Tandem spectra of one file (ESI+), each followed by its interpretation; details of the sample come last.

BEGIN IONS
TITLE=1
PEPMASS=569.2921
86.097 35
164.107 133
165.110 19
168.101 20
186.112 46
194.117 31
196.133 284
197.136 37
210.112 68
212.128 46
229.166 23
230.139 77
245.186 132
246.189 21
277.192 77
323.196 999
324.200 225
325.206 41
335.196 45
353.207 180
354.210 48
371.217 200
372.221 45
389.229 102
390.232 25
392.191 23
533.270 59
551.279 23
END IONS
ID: Losses from the precursor: C6H12O6 to 389.229, C12H20O10 to 245.186. No formula scored well. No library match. Retention time: 2.4 min.

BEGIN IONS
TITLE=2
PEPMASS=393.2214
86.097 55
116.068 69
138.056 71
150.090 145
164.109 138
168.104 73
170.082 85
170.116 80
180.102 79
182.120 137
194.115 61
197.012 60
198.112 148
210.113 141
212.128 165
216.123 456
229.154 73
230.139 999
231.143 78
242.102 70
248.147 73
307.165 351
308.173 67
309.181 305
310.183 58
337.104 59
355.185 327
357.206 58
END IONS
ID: Low-mass fragments fit 164.109 C10H14NO+, 86.097 C5H12N+. No formula scored well. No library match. Retention time: 1.3 min.

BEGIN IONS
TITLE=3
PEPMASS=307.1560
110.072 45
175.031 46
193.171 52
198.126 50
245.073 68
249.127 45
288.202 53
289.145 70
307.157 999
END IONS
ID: Tentative composition C17H23O5+. A better scan would help confirm this. Retention time: 3.6 min.

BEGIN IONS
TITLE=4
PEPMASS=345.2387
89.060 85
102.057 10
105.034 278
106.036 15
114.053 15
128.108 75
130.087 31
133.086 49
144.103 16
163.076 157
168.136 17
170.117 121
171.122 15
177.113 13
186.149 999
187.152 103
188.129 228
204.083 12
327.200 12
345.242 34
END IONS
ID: Likely formula C17H32N2O5 ([M+H]+, ion C17H33N2O5+). Likely class: Carboxylic acids and derivatives. (p = 0.87). Retention time: 2.6 min.
Annotated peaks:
  345.242 C17H33N2O5+ precursor
  188.129 C9H18NO3+
  186.149 C10H20NO2+
  163.076 C10H11O2+
  128.108 C7H14NO+
  105.034 C7H5O+

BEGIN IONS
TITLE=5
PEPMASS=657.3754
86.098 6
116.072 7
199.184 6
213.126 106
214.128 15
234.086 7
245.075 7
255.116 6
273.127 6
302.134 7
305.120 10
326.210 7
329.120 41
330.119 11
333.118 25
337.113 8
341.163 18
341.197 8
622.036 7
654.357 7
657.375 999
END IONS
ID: Low-mass fragments fit 116.072 C5H10NO2+, 86.098 C5H12N+. No formula scored well. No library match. Retention time: 3.5 min.

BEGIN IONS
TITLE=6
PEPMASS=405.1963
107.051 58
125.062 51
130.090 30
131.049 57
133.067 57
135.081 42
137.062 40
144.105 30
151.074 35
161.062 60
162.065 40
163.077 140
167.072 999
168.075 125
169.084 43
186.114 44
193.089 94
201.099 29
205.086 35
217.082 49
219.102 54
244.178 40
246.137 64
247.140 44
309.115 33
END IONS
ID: Low-mass fragments fit 167.072 C9H11O3+, 125.062 C7H9O2+, 107.051 C7H7O+. No formula scored well. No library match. Retention time: 3.5 min.

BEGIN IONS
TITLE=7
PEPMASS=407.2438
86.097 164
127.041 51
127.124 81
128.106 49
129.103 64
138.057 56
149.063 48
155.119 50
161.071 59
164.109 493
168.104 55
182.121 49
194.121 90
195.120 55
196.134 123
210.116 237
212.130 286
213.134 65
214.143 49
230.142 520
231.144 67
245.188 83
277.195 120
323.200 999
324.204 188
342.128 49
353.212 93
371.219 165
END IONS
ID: Low-mass fragments fit 164.109 C10H14NO+, 127.124 C7H15N2+, 127.041 C6H7O3+, 86.097 C5H12N+. No formula scored well. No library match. Retention time: 3.4 min.

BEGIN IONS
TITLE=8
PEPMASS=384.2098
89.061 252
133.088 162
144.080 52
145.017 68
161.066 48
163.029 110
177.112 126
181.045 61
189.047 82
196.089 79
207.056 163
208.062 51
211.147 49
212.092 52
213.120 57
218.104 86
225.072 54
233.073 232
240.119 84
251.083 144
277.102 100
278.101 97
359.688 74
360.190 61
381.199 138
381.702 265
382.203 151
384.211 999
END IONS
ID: Low-mass fragments fit 133.088 C6H13O3+, 89.061 C4H9O2+. No formula scored well. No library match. Retention time: 3.6 min.

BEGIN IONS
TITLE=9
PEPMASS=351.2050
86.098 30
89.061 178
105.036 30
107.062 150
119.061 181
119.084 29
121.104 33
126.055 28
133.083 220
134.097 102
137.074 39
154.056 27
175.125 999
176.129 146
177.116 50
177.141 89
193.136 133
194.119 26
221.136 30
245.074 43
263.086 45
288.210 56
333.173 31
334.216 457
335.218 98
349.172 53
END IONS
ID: Low-mass fragments fit 134.097 C9H12N+, 119.061 C7H7N2+, 89.061 C4H9O2+. No formula scored well. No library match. Retention time: 3.5 min.

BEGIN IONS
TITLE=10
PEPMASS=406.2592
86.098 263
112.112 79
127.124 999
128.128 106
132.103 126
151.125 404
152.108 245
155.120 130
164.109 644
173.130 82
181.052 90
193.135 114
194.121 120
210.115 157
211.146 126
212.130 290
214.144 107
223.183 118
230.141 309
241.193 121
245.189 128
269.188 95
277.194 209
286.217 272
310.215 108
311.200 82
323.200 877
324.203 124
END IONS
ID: Low-mass fragments fit 164.109 C10H14NO+, 155.120 C8H15N2O+, 151.125 C9H15N2+, 127.124 C7H15N2+, 112.112 C7H14N+, 86.098 C5H12N+. No formula scored well. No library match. Retention time: 3.3 min.

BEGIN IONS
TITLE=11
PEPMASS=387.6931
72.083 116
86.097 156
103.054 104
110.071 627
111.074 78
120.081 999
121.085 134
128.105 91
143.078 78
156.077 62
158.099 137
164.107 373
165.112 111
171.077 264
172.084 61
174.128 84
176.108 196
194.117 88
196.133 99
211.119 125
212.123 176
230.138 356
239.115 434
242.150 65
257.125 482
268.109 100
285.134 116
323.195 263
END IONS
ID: Low-mass fragments fit 156.077 C6H10N3O2+, 120.081 C8H10N+, 86.097 C5H12N+. No formula scored well. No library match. Retention time: 2.6 min.

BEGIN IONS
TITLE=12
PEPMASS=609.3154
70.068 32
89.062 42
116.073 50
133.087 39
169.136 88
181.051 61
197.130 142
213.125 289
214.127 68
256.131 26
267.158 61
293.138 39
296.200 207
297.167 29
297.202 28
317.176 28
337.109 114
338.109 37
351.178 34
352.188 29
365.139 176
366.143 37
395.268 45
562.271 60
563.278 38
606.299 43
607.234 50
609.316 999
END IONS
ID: Losses from the precursor: C2H6O to 563.278. Low-mass fragments fit 133.087 C6H13O3+. No formula scored well. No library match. Retention time: 3.3 min.

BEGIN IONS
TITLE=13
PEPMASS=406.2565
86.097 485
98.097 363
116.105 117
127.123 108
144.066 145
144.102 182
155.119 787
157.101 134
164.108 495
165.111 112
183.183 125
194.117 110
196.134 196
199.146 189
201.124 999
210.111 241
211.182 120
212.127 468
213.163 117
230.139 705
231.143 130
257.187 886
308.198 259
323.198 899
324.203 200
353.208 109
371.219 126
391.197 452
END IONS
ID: Low-mass fragments fit 144.066 C6H10NO3+, 127.123 C7H15N2+, 98.097 C6H12N+, 86.097 C5H12N+. No formula scored well. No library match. Retention time: 2.7 min.

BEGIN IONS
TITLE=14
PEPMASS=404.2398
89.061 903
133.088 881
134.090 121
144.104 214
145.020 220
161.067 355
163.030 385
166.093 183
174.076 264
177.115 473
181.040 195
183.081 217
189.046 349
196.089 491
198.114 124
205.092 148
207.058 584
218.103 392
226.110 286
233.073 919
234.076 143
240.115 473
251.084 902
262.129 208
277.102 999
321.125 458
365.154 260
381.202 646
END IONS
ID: Low-mass fragments fit 144.104 C7H14NO2+, 89.061 C4H9O2+. No formula scored well. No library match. Retention time: 3.7 min.

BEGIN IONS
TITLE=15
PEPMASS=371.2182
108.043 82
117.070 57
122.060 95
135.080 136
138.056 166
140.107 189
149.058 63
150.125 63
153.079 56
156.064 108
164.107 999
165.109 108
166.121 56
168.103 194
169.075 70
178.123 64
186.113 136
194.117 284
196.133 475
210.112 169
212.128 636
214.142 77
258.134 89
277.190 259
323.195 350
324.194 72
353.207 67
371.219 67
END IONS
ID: Tentative composition C18H31N2O6+. (p = 0.78). Retention time: 2.4 min.
Annotated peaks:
  371.219 C18H31N2O6+ precursor
  258.134 C12H20NO5+
  186.113 C9H16NO3+
  178.123 C11H16NO+
  168.103 C9H14NO2+
  164.107 C10H14NO+
  138.056 C7H8NO2+
  135.080 C9H11O+
  122.060 C7H8NO+
  117.070 C9H9+

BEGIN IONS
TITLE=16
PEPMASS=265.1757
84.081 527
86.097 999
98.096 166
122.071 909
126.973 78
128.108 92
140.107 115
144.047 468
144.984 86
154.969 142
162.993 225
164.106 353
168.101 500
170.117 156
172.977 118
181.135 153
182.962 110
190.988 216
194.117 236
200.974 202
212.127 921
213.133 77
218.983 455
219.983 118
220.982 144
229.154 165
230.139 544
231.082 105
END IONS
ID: Tentative composition C11H25N2O5+. A better scan would help confirm this. Retention time: 0.2 min.

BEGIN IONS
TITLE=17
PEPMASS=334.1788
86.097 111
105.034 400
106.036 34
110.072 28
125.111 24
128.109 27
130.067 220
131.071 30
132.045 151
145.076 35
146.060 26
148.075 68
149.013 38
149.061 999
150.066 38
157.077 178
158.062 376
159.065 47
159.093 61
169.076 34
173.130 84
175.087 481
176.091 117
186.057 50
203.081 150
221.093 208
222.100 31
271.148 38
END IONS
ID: Low-mass fragments fit 157.077 C10H9N2+, 130.067 C9H8N+, 86.097 C5H12N+. No formula scored well. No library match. Retention time: 3.0 min.

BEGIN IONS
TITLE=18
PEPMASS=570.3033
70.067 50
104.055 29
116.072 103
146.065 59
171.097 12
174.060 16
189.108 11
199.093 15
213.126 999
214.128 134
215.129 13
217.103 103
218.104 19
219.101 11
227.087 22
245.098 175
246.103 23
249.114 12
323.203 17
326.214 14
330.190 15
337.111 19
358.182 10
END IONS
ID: Low-mass fragments fit 116.072 C5H10NO2+, 70.067 C4H8N+. No formula scored well. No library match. Retention time: 3.4 min.

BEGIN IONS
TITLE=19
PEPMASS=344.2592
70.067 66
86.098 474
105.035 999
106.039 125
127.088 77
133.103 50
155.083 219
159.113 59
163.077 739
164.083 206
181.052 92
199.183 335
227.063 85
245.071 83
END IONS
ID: Candidate ion formulas, none certain: C22H34NO2+, score 0.71. If right, neutral C22H33NO2, [M+H]+. Assuming C22H34NO2+: main product ions: 163.077 C10H11O2+, 133.103 C10H13+, 105.035 C7H5O+, 86.098 C5H12N+. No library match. Retention time: 3.5 min.

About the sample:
Organism or sample type: Homo sapiens
Acquired on: maXis
Method: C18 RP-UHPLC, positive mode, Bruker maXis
Material: infant stool
Clinical group: preterm infant
Project: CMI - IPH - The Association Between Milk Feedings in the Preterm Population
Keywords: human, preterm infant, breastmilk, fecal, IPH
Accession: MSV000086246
